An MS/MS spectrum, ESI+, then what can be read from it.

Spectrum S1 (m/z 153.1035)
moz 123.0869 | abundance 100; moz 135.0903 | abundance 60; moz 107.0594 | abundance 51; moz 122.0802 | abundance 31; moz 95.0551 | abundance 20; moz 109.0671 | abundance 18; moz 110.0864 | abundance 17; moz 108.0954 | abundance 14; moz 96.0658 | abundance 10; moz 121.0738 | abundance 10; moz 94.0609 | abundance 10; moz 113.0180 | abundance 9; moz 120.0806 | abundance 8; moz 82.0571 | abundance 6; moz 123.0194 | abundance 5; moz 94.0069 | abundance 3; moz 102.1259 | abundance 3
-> Composition C8H13N2O+; not identified further. This scan alone may not settle the call. Some main peaks are unassigned, so the spectrum may be mixed. tR 313 s.

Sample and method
Organism: Bacillus velezensis
Instrument: micrOTOF-Q II
Preparation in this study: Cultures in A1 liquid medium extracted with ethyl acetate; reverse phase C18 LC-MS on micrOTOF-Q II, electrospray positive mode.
Study design: Marine bacteria isolates were grown in A1 liquid medium and extracted with ethyl acetate for molecular networking. Isolates are annotated with insecticidal and cytotoxic activity and origin.
Insecticidal activity class: C
Extract: ethyl acetate
Medium: A1 liquid medium
Material: bacterial culture extract
Method: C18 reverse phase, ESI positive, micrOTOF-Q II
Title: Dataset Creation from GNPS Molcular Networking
